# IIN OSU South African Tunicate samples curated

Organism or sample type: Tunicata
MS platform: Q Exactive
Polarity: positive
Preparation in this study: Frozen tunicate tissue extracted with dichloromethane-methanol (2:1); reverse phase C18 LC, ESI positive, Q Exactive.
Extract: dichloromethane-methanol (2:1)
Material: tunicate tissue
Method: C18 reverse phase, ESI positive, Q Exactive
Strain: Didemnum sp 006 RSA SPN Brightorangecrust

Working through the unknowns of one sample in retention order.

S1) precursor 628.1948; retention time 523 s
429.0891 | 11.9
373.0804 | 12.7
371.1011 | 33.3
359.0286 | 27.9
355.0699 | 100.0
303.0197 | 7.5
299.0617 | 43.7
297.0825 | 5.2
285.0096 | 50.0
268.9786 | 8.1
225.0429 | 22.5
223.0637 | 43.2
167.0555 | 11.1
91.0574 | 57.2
Reads as siloxane background ion.

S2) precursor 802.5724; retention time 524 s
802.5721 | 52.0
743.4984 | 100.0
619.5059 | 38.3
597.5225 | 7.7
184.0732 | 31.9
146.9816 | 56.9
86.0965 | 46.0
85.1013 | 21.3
Tentative composition C45H82NNaO7P+.
Peaks:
  85.1013 C6H13+
  86.0965 C5H12N+
  146.9816 C2H5NaO4P+
  743.4984 C42H73NaO7P+
  802.5721 C45H82NNaO7P+ (precursor)

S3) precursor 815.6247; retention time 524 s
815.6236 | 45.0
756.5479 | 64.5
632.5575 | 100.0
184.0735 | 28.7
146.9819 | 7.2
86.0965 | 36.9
Ion C43H89N2NaO8P+, likely [M+Na]+ of C43H89N2O8P; structure open. This scan alone may not settle the call.
Peaks:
  86.0965 C5H12N+
  146.9819 C2H5NaO4P+
  632.5575 C38H75NNaO4+
  756.5479 C40H80NNaO8P+
  815.6236 C43H89N2NaO8P+ (precursor)
